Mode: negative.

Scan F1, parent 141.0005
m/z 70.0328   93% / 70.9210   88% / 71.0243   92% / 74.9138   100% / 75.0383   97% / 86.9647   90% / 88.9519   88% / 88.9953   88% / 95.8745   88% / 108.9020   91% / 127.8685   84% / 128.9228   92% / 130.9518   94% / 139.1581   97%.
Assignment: Reads as inorganic or metal-containing ion. The spectrum may be mixed. tR 10.9 min. Collision energy 30.

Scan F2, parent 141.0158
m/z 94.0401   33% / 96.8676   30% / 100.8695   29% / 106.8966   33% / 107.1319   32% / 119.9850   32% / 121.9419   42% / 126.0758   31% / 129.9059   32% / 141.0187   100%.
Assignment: Reads as inorganic or metal-containing ion. tR 6.2 min. Collision energy 30.

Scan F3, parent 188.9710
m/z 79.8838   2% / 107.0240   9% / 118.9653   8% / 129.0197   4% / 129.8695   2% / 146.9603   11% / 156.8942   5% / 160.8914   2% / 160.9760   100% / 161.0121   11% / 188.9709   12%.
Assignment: Reads as inorganic or metal-containing ion. tR 8.7 min. Collision energy 30.

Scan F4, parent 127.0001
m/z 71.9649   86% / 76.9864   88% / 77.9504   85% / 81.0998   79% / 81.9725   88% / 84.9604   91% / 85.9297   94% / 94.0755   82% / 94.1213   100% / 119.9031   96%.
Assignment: Reads as inorganic or metal-containing ion. tR 7.9 min. Collision energy 30.

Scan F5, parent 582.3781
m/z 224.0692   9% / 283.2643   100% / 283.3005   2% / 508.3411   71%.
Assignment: Probably LPC 18:0, C26H54NO7P, as [M+CH3COO]-. tR 2.0 min. Collision energy 30.
Assigned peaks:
  224.0692: C7H15NO5P-
  283.2643: C18H35O2-
  508.3411: C25H51NO7P- (C3H6O2 lost)

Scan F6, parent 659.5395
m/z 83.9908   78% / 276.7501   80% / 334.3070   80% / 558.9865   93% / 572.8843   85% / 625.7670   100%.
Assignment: Reads as inorganic or metal-containing ion. tR 8.1 min. Collision energy 30.

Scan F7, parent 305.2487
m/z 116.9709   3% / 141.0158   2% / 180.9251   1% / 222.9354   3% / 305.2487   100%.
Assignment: The ion is C20H33O2-. A better scan would help confirm this. tR 2.1 min. Collision energy 30.

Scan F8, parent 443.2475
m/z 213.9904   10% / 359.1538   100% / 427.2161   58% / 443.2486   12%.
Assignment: Ranked ion formulas (unconfirmed): C23H39O6S-, score 0.50. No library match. tR 3.6 min. Collision energy 30.

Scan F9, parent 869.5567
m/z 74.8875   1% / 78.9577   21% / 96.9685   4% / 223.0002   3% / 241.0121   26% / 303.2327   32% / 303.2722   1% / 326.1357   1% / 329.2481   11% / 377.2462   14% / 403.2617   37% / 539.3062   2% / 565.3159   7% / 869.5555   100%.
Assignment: Tentatively the lipid PI O-38:5 (C47H83O12P, [M-H]-). tR 4.3 min. Collision energy 30.
Assigned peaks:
  241.0121: C6H10O8P-
  303.2327: C20H31O2-
  329.2481: C22H33O2-
  377.2462: C19H38O5P-
  403.2617: C21H40O5P-
  565.3159: C27H50O10P-
  869.5555: precursor

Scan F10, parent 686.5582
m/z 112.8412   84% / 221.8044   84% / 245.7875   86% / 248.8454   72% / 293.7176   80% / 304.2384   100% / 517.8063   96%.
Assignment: Reads as inorganic or metal-containing ion. The spectrum may be mixed. tR 8.0 min. Collision energy 30.

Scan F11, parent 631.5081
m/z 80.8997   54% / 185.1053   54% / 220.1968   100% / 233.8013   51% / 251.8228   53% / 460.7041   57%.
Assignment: Reads as inorganic or metal-containing ion. tR 7.4 min. Collision energy 30.

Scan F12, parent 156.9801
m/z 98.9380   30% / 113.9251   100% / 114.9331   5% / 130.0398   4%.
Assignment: Reads as inorganic or metal-containing ion. The spectrum may be mixed. tR 6.4 min. Collision energy 30.

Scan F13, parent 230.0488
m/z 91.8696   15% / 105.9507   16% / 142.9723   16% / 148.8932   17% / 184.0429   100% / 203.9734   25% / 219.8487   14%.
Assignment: Reads as inorganic or metal-containing ion. tR 12.7 min. Collision energy 30.

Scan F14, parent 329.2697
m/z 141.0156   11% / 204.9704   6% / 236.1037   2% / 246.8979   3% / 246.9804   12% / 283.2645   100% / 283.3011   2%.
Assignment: Precursor loses CH2O2 to 283.2645. Ranked ion formulas (unconfirmed): C19H37O4-, score 0.70. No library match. tR 3.1 min. Collision energy 30.

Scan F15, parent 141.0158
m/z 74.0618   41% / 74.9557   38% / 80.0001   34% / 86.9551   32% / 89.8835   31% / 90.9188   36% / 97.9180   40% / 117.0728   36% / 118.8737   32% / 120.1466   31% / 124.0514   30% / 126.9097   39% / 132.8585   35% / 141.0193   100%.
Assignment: Reads as inorganic or metal-containing ion. tR 5.4 min. Collision energy 30.

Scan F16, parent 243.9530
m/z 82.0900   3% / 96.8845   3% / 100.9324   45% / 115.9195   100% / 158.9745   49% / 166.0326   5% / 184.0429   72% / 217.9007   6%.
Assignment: Reads as inorganic or metal-containing ion. The spectrum may be mixed. tR 7.0 min. Collision energy 30.

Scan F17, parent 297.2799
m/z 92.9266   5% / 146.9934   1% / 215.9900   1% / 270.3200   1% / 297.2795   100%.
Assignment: Best ion formula, uncertain: C19H37O2-. tR 3.4 min. Collision energy 30.

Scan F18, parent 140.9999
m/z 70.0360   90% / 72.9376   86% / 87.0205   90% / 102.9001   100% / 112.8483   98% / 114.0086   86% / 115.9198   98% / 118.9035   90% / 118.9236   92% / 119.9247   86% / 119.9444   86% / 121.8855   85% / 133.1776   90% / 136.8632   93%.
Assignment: Reads as inorganic or metal-containing ion. The spectrum may be mixed. tR 8.7 min. Collision energy 30.

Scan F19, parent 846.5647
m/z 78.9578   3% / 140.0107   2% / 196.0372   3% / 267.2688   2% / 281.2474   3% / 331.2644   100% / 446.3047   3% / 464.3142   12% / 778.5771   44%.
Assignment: Tentatively the lipid PE O-40:5 (C45H82NO7P, [M-H+HCOONa]-). This ion alone may not settle the call. tR 6.3 min. Collision energy 30.
Assigned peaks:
  331.2644: C22H35O2-
  778.5771: C45H81NO7P- (CHNaO2 lost)

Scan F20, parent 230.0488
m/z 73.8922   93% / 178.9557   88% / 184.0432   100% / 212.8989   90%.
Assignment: Reads as inorganic or metal-containing ion. tR 6.6 min. Collision energy 30.

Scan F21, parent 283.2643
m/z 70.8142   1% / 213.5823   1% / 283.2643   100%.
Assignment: Best ion formula, uncertain: C18H35O2-. Possibly formed in the source. tR 12.4 min. Collision energy 30.

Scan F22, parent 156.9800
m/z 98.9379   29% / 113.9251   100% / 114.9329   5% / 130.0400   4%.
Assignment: Reads as inorganic or metal-containing ion. The spectrum may be mixed. tR 3.9 min. Collision energy 30.

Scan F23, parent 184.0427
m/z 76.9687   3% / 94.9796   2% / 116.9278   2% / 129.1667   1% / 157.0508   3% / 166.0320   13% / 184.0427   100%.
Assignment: Precursor loses H2O to 166.0320. Formula: undetermined. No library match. tR 3.9 min. Collision energy 30.

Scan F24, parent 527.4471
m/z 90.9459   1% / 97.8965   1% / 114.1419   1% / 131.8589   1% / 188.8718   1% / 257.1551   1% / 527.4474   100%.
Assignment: The ion is C35H59O3-. A better scan would help confirm this. tR 6.9 min. Collision energy 30.

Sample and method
Sample origin: Homo sapiens
Acquired on: Thermo Q Exactive HF hybrid Orbitrap
Study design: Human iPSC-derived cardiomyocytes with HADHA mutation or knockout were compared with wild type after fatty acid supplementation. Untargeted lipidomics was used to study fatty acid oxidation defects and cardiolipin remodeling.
Mass range: lowmz
Genotype: wild type
Method: reversed phase C18, negative mode
Treatment: fatty acid supplementation
Time: 12 days
Material: iPSC-derived cardiomyocytes
Project: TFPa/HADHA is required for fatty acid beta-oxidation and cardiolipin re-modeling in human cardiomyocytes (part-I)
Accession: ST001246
